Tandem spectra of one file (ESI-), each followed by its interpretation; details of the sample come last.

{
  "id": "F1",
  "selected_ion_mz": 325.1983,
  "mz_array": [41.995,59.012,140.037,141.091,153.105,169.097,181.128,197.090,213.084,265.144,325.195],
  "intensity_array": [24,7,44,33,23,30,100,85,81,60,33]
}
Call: Tentative composition C18H29O5-. This scan alone may not settle the call. Much of the strong signal is not assigned to this ion. Elutes at 150 s. Collision energy 30.

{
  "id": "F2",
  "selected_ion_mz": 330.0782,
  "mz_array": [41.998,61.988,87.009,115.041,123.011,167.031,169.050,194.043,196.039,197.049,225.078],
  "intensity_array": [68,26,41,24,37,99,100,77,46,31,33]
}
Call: Ranked ion formulas (unconfirmed): C17H13FNO5- (score 0.85, explains 100%). Under C17H13FNO5-: assigned ions: 123.011 C3H4FO4-, 115.041 C5H7O3-, 87.009 C3H3O3-, 41.998 CNO-. Elutes at 150 s. Collision energy 30.

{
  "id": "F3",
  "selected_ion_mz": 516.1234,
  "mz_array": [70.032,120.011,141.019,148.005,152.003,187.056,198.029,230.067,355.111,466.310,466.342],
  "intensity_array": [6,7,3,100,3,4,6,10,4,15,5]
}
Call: Ranked ion formulas (unconfirmed): C28H23NO7P- (score 0.10, explains 75%). Elutes at 150 s. Collision energy 30.

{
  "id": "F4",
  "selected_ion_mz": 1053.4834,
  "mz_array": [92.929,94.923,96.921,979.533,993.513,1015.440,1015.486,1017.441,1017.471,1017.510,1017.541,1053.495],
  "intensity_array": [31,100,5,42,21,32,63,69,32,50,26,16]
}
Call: Mass differences fit HCl to 1017.510, 2 H2O to 1017.471. Elutes at 150 s. Collision energy 30.

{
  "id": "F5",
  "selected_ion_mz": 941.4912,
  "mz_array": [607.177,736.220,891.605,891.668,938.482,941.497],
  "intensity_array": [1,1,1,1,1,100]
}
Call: Tentative composition C49H79ClO13P-. Another ion of the same compound would help confirm this. Elutes at 151 s. Collision energy 30.

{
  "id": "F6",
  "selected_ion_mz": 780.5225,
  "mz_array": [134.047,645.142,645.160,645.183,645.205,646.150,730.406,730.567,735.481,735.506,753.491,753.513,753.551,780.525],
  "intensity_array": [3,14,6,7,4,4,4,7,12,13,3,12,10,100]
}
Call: Mass differences fit HCN to 753.513, CH3NO to 735.506. Elutes at 152 s. Collision energy 30.

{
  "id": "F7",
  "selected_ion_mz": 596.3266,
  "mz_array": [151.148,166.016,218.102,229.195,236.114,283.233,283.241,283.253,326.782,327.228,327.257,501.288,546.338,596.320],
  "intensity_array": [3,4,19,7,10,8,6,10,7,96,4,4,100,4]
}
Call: Tentative composition C32H51ClNO7-. Elutes at 152 s. Collision energy 30.

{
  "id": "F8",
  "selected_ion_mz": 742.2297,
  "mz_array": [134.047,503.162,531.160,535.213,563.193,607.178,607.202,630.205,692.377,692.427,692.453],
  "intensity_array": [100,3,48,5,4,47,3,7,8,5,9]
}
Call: Ranked ion formulas (unconfirmed): C43H36NO11- (score 0.26, explains 81%); C36H40NO16- (score 0.18, explains 81%). Elutes at 152 s. Collision energy 30.

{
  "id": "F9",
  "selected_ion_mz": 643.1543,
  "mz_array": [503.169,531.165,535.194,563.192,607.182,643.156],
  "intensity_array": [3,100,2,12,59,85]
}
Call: Ranked ion formulas (unconfirmed): C27H32ClN2O14- (score 0.13, explains 100%). Mass differences fit HCl to 607.182. Elutes at 153 s. Collision energy 30.

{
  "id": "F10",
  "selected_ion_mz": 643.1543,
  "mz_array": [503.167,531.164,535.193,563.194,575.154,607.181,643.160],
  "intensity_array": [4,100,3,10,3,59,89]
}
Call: Ranked ion formulas (unconfirmed): C27H32ClN2O14- (score 0.13, explains 100%). Mass differences fit HCl to 607.181. Elutes at 154 s. Collision energy 30.

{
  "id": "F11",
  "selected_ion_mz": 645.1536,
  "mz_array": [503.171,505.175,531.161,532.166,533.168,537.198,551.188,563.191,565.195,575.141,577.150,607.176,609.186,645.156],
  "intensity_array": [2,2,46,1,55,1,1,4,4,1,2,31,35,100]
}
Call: Ranked ion formulas (unconfirmed): C39H25ClF3N2O2- (score 0.27, explains 84%). Elutes at 155 s. Collision energy 30.

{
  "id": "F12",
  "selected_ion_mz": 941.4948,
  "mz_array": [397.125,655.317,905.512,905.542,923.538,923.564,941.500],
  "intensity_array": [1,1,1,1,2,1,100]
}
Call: Tentative composition C49H79ClO13P-. Another ion of the same compound would help confirm this. Elutes at 157 s. Collision energy 30.

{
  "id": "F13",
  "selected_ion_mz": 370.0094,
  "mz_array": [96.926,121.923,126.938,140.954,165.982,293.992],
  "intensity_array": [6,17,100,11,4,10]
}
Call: Reads as inorganic or metal-containing ion. Elutes at 157 s. Collision energy 30.

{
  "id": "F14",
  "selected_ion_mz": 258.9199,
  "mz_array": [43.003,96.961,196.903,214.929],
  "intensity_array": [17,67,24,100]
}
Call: Reads as inorganic or metal-containing ion. This scan alone may not settle the call. Elutes at 158 s. Collision energy 30.

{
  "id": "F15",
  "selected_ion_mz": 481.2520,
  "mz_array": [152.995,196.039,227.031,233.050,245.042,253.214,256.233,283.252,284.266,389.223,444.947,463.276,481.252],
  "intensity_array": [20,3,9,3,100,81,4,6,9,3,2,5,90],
  "annotation": ["C3H6O5P-","","C6H12O7P-","","","C16H29O2-","","","","","","","precursor"]
}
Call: Tentatively the lipid LPG 16:1 (C22H43O9P, [M-H]-). Elutes at 159 s. Collision energy 30.

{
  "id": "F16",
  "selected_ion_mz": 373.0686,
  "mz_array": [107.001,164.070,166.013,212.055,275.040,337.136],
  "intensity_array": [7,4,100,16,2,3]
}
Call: Ranked ion formulas (unconfirmed): C14H17N2O8S- (score 0.37, explains 94%); C18H17N2O3S2- (score 0.08, explains 94%). Elutes at 160 s. Collision energy 30.

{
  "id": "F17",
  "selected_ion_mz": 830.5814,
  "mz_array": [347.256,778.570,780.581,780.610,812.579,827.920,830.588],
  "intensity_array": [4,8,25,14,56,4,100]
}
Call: Tentative composition C45H83NO10P-. The selected precursor is its M+2 isotope peak. Elutes at 162 s. Collision energy 30.

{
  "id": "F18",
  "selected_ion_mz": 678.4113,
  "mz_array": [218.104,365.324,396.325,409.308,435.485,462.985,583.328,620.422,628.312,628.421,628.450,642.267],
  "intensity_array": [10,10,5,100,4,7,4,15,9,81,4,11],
  "annotation": ["C9H16NO5-","C27H41-","C27H42NO-","","","","","","","C37H58NO7-","",""]
}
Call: Tentatively CCC=CCC=CCC=CCC=CCC=CCC=CCC=CCCCCCC(=O)OCC(O)COC(OCC[N+](C)(C)C)C(=O)[O-] or a related isomer (C38H61NO7, [M+Cl]-). Elutes at 163 s. Collision energy 30.

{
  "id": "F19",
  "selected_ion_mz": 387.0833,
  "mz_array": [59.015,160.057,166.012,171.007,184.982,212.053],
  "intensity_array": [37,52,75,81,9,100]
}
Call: Ranked ion formulas (unconfirmed): C15H19N2O8S- (score 0.25, explains 100%). Fragments with one fitting formula: 59.015 C2H3O2-. Elutes at 163 s. Collision energy 30.

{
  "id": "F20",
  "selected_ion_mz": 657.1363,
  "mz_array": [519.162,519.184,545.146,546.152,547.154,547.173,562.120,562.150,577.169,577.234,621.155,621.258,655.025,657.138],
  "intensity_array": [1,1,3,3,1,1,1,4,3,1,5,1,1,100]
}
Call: Mass differences fit HCl to 621.155, HPO3 to 577.169. Elutes at 163 s. Collision energy 30.

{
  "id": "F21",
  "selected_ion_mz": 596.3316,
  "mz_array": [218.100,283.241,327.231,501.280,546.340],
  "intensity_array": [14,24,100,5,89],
  "annotation": ["","C21H31-","C22H31O2-","C30H42ClO4-",""]
}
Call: Tentatively LDGCC 22:6, CCC=CCC=CCC=CCC=CCC=CCC=CCCC(=O)OCC(O)COC(OCC[N+](C)(C)C)C(=O)[O-] or a related isomer (C32H51NO7, [M+Cl]-). Elutes at 164 s. Collision energy 30.

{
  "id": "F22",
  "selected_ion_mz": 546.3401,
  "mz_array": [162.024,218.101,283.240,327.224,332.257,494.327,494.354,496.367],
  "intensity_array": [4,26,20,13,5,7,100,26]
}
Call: Ranked ion formulas (unconfirmed): C28H52NO7S- (score 0.29, explains 100%). Elutes at 167 s. Collision energy 30.

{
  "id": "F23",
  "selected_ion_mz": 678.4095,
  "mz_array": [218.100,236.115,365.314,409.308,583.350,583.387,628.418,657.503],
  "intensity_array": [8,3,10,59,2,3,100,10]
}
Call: Tentatively CCC=CCC=CCC=CCC=CCC=CCC=CCC=CCCCCCC(=O)OCC(O)COC(OCC[N+](C)(C)C)C(=O)[O-] or a related isomer (C38H61NO7, [M+Cl]-). Elutes at 167 s. Collision energy 30.

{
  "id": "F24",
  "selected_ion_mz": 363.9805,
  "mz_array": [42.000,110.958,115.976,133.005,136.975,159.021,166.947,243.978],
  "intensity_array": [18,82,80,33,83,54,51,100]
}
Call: Reads as inorganic or metal-containing ion. Elutes at 167 s. Collision energy 30.

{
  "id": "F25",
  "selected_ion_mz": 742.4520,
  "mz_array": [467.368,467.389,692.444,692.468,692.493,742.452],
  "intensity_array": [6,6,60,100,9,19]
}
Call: Tentative composition C40H70ClNO7P-. This scan alone may not settle the call. Elutes at 167 s. Collision energy 30.

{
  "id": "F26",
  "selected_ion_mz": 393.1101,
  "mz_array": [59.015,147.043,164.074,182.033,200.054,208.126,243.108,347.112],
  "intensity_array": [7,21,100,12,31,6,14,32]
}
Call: Tentative composition C21H17N2O6-. This scan alone may not settle the call. Much of the strong signal is not assigned to this ion. Elutes at 168 s. Collision energy 30.

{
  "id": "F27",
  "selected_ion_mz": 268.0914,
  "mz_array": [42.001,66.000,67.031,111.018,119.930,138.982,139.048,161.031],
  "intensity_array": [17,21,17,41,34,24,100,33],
  "annotation": ["","","C3H3N2-","","","","",""]
}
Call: C11H14N3O5-; most likely C11H15N3O5 as [M-H]-. No structure assigned. Likely class: Carboxylic acids and derivatives. This scan alone may not settle the call. Elutes at 169 s. Collision energy 30.

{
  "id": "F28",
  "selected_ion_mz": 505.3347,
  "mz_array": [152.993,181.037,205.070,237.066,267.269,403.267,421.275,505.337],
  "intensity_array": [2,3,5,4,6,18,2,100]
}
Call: No annotation. Elutes at 169 s. Collision energy 30.

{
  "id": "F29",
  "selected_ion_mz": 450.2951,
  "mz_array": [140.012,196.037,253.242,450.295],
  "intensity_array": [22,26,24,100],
  "annotation": ["C2H7NO4P-","C5H11NO5P-","","precursor"]
}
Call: C22H45NO6P-; most likely C22H46NO6P as [M-H]-. No structure assigned. Likely class: Glycerophospholipids. This scan alone may not settle the call. Elutes at 170 s. Collision energy 30.

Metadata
Instrument: ABI Sciex 6600 TripleTOF
Preparation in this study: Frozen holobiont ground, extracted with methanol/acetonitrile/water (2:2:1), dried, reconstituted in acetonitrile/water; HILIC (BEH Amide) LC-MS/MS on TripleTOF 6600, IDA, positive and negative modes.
Method: HILIC, negative mode
Run type: pooled QC
Run details: chromatography: HILIC; ACQUITY UPLC BEH Amide (100 x 2.1mm,1.7um); material: Holobiont; sample source: holobiont
Data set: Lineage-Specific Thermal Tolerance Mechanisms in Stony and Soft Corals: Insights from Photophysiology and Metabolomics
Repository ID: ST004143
